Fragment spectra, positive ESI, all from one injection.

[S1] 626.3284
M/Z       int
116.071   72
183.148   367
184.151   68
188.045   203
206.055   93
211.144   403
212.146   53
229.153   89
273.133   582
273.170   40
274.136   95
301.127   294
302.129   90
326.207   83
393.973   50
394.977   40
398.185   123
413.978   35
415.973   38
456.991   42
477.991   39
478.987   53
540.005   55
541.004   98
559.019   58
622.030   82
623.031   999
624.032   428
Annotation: C31H44N7O7+; most likely C31H43N7O7 as [M+H]+. No structure assigned. Estimated probability 0.94. Retention time: 5.0 min.
Peak formulas, by exact mass: 398.185: C20H24N5O4+; 229.153: C11H21N2O3+; 211.144: C11H19N2O2+; 188.045: C9H6N3O2+; 116.071: C5H10NO2+

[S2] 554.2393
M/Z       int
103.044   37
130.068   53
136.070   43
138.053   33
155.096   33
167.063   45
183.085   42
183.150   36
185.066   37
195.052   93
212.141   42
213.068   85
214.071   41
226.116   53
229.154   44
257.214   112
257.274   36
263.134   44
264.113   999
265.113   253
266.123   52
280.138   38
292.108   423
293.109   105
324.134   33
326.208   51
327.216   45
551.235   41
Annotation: Ion formula probably C31H32N5O5+. Estimated probability 0.53. Retention time: 5.1 min.
Peak formulas, by exact mass: 266.123: C11H16N5O3+; 264.113: C16H14N3O+; 263.134: C9H19N4O5+; 229.154: C11H21N2O3+; 195.052: C7H7N4O3+; 136.070: C3H10N3O3+

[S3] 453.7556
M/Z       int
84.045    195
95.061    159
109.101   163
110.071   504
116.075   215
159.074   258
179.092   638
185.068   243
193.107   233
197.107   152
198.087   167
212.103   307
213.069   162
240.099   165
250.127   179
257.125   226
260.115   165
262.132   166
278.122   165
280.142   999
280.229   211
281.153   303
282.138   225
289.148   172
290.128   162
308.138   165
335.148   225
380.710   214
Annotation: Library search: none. Formula: undetermined. Low-mass fragments fit 95.061 C5H7N2+. Retention time: 5.1 min.

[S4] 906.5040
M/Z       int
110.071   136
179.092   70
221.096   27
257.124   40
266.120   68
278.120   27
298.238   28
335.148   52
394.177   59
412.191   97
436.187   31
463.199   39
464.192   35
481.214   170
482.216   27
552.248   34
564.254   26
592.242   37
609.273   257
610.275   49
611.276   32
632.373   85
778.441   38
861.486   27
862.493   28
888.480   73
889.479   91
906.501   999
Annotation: [M+H]+ of C41H67N11O12; a weak lead is CC(C)CCCCCCCCCC(=O)NC(C(=O)NCC(=O)NC(C)C(=O)NC1COC(=O)C(CCC(N)=O)NC(=O)C(CCC(N)=O)NC(=O)C(Cc2cnc[nH]2)NC1=O)C(C)O or something close to it. Class: Peptidomimetics. Estimated probability 0.51. Retention time: 5.1 min.
Peak formulas, by exact mass: 906.501: precursor; 889.479: C41H65N10O12+ (loss of NH3); 861.486: C40H65N10O11+ (loss of CH3NO); 221.096: C16H13O+; 110.071: C5H8N3+

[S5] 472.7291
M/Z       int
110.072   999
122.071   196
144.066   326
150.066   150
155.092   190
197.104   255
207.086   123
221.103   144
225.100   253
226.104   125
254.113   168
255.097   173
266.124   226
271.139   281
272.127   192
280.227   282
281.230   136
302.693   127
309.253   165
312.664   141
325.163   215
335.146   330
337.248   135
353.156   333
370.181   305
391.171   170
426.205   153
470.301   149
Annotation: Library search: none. Formula: undetermined. Retention time: 5.1 min.

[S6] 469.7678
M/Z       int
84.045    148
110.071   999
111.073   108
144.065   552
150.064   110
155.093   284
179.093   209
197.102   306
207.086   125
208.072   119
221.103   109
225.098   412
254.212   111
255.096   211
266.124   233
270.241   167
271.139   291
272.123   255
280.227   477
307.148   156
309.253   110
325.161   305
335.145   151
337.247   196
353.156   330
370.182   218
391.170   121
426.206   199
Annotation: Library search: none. Formula: undetermined. Retention time: 5.1 min.

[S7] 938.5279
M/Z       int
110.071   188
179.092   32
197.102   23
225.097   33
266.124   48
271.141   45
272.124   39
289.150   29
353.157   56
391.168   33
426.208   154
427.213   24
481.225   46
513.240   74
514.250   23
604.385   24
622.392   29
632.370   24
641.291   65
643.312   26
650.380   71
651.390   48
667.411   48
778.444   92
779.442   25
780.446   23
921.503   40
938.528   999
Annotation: C42H72N11O13+; most likely C42H71N11O13 as [M+H]+. No structure assigned. Class: Polypeptides. Estimated probability 0.82. Retention time: 5.2 min.
Peak formulas, by exact mass: 938.528: precursor; 921.503: C42H69N10O13+ (loss of NH3); 110.071: C5H8N3+
Chance of each structure for C42H71N11O13 [M+H]+: CCCCCCCCCCCCCC(=O)NC(CO)C(=O)NCC(=O)NC(C)C(=O)NC(CO)C(=O)NC(Cc1cnc[nH]1)C(=O)NC(CCC(N)=O)C(=O)NC(CCC(N)=O)C(=O)OC (in silico) (0.10); other (0.90)

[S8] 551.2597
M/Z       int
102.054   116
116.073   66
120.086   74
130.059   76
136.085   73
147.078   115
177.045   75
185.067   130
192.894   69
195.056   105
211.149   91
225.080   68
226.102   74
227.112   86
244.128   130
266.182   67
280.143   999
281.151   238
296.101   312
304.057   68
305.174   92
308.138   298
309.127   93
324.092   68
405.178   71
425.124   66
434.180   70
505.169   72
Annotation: C28H35N6O6+; most likely C28H34N6O6 as [M+H]+. No structure assigned. A better scan would help confirm this. Estimated probability 0.88. Retention time: 5.2 min.
Peak formulas, by exact mass: 434.180: C23H24N5O4+; 425.124: C19H17N6O6+; 324.092: C12H14N5O6+; 266.182: C9H24N5O4+; 226.102: C6H16N3O6+; 225.080: C12H9N4O+; 211.149: C16H19+; 195.056: C12H7N2O+; 185.067: C6H9N4O3+; 147.078: C5H11N2O3+

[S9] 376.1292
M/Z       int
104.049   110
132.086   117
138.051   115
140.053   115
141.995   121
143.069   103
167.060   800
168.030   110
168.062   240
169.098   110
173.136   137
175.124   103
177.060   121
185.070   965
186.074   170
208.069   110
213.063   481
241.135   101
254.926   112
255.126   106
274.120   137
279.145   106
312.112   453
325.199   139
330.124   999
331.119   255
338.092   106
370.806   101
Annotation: Ion formula probably C21H18N3O4+. Estimated probability 0.60. Retention time: 5.2 min.
Peak formulas, by exact mass: 330.124: C20H16N3O2+ (loss of CH2O2); 312.112: C20H14N3O+ (loss of CH2O2 + H2O); 208.069: C9H10N3O3+; 185.070: C11H9N2O+; 168.030: C7H6NO4+; 167.060: C11H7N2+; 143.069: C7H11O3+; 104.049: C7H6N+

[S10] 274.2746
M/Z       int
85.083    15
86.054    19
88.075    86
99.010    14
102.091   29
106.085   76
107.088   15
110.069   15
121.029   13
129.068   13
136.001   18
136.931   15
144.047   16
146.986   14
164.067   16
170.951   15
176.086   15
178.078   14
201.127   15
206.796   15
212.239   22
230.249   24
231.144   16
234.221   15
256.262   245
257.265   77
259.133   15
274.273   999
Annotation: Ion formula probably C16H36NO2+. Estimated probability 0.88. Retention time: 5.3 min.
Peak formulas, by exact mass: 274.273: precursor; 256.262: C16H34NO+ (loss of H2O); 230.249: C14H32NO+ (loss of C2H4O); 212.239: C14H30N+ (loss of C2H6O2); 106.085: C4H12NO2+; 102.091: C5H12NO+; 88.075: C4H10NO+
Chance of each structure: Palmitic acid, CCCCCCCCCCCCCCCC(=O)O as [M+NH4]+ (0.25); Lauryldiethanolamine, CCCCCCCCCCCCN(CCO)CCO as [M+H]+ (0.13); other (0.62)

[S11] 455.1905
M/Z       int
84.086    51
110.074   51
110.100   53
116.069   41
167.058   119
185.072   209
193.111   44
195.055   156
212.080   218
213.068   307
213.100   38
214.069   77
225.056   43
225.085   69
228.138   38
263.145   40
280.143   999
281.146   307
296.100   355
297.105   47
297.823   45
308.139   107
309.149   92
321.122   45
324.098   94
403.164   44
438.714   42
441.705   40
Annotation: Ion formula probably C23H27N4O6+. Estimated probability 0.53. Retention time: 5.3 min.
Peak formulas, by exact mass: 403.164: C19H23N4O6+ (loss of C4H4); 324.098: C17H14N3O4+; 309.149: C20H21O3+; 308.139: C18H18N3O2+; 280.143: C17H18N3O+; 225.056: C14H9O3+; 212.080: C12H10N3O+; 195.055: C12H7N2O+; 185.072: C11H9N2O+

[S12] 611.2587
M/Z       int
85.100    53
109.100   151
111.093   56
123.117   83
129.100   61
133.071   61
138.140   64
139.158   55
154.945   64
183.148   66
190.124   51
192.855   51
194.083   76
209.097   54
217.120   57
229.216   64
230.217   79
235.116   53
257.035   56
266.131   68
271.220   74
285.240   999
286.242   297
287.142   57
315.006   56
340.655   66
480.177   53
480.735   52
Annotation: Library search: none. Formula: undetermined. Low-mass fragments fit 111.093 C6H11N2+, 85.100 C6H13+. Retention time: 5.4 min.

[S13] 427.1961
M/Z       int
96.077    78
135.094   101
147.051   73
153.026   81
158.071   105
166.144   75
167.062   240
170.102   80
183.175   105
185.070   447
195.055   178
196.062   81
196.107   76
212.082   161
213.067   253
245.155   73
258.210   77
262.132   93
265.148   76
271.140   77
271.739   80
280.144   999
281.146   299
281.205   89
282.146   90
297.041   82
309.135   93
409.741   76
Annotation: C22H27N4O5+; most likely C22H26N4O5 as [M+H]+. No structure assigned. Class: Carboxylic acids and derivatives. A better scan would help confirm this. Estimated probability 0.89. Retention time: 5.4 min.
Peak formulas, by exact mass: 309.135: C17H17N4O2+; 282.146: C13H20N3O4+; 281.205: C19H25N2+; 280.144: C17H18N3O+; 271.140: C11H19N4O4+; 265.148: C16H17N4+; 245.155: C16H21O2+; 213.067: C12H9N2O2+; 212.082: C12H10N3O+; 196.107: C9H14N3O2+; 196.062: C9H10NO4+; 195.055: C12H7N2O+; 185.070: C11H9N2O+; 167.062: C11H7N2+; 158.071: C9H8N3+
Chance of each structure for C22H26N4O5 [M+H]+: CC(C)CC(NC(=O)c1cc2c(cn1)[nH]c1ccccc12)C(=O)NC(C(=O)O)C(C)O (0.28); CCC(C)C(NC(=O)c1cc2c(cn1)[nH]c1ccccc12)C(=O)NC(C(=O)O)C(C)O (0.24); other (0.48)

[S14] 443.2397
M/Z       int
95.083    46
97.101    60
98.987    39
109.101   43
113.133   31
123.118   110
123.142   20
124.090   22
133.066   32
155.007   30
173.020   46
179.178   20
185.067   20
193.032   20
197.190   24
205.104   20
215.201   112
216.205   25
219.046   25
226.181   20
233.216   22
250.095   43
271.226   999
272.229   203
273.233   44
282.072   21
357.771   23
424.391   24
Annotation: Probably LPG 13:0, C19H39O9P, as [M+H]+. Estimated probability 0.74. Retention time: 5.5 min.
Peak formulas, by exact mass: 271.226: C16H31O3+; 215.201: C13H27O2+; 173.020: C3H10O6P+; 123.118: C9H15+; 109.101: C8H13+; 97.101: C7H13+

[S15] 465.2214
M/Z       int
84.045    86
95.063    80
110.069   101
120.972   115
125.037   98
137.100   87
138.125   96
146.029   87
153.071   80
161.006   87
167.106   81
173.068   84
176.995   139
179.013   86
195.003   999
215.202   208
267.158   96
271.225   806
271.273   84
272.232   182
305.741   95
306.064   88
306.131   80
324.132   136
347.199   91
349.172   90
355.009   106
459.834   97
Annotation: Tentatively the lipid LPG 13:0 (C19H39O9P, [M+Na]+). A better scan would help confirm this. Estimated probability 0.69. Retention time: 5.5 min.
Peak formulas, by exact mass: 349.172: C14H31NaO6P+; 271.225: C16H31O3+; 267.158: C13H24NaO4+; 215.202: C13H27O2+; 161.006: C3H6NaO6+; 153.071: C12H9+

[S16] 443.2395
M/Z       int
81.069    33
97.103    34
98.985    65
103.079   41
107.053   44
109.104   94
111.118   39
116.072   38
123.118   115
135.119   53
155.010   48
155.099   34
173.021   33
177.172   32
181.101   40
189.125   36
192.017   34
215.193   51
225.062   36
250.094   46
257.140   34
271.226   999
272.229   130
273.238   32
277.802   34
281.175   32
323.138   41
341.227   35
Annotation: Probably LPG 13:0, C19H39O9P, as [M+H]+. Estimated probability 0.75. Retention time: 5.5 min.
Peak formulas, by exact mass: 271.226: C16H31O3+; 155.010: C3H8O5P+; 123.118: C9H15+; 98.985: H4O4P+

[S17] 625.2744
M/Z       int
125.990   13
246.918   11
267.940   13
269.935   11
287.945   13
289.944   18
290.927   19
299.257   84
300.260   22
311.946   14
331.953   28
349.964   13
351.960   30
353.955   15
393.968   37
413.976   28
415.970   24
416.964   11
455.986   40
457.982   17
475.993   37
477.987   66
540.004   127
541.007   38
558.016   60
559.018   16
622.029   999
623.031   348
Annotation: Ion formula probably C24H51O14P2+. A better scan would help confirm this. Much of the strong signal is not assigned to this ion. Retention time: 5.6 min.

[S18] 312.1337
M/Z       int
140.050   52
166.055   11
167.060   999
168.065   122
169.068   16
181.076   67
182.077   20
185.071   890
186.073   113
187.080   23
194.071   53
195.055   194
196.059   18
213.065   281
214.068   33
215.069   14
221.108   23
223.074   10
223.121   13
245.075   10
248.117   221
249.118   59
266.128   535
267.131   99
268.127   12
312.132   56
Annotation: Tentatively CC(C)C(NC(=O)c1cc2c(cn1)[nH]c1ccccc12)C(=O)O (C17H17N3O3, [M+H]+). Estimated probability 0.58. Retention time: 5.6 min.
Peak formulas, by exact mass: 312.132: precursor; 266.128: C16H16N3O+ (loss of CH2O2); 248.117: C16H14N3+ (loss of CH2O2 + H2O); 213.065: C12H9N2O2+ (loss of C5H9NO); 195.055: C12H7N2O+; 194.071: C12H8N3+; 185.071: C11H9N2O+; 181.076: C12H9N2+; 167.060: C11H7N2+; 140.050: C10H6N+
Chance of each structure for C17H17N3O3 [M+H]+: CC(C)C(NC(=O)c1cc2c(cn1)[nH]c1ccccc12)C(=O)O (0.58); CC(C)C(NC(=O)c1nccc2c1[nH]c1ccccc12)C(=O)O (in silico) (0.05); other (0.37)

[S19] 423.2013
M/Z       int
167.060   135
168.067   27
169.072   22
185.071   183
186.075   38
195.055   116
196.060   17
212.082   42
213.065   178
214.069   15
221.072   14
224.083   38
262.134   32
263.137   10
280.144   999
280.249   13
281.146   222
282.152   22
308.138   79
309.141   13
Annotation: [M+H]+ of C23H26N4O4; a weak lead is CC(C)CC(NC(=O)c1cc2c(cn1)[nH]c1ccccc12)C(=O)N1CCCC1C(=O)O or something close to it. Class: Carboxylic acids and derivatives. Estimated probability 0.67. Retention time: 5.8 min.
Peak formulas, by exact mass: 308.138: C18H18N3O2+; 280.144: C17H18N3O+; 213.065: C12H9N2O2+; 212.082: C12H10N3O+; 195.055: C12H7N2O+; 185.071: C11H9N2O+; 167.060: C11H7N2+
Chance of each structure for C23H26N4O4 [M+H]+: CC(C)CC(NC(=O)c1cc2c(cn1)[nH]c1ccccc12)C(=O)N1CCCC1C(=O)O (0.67); CCC(C)C(NC(=O)c1cc2c(cn1)[nH]c1ccccc12)C(=O)N1CCCC1C(=O)O (0.06); other (0.27)

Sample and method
Source given for the study: environmental samples
Mass spectrometer: maXis
Preparation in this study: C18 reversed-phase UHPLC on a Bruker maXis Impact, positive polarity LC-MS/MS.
Run details: material: bacterial isolate; setting: cave
Study: Cave Bacteria Metabolic Profiling
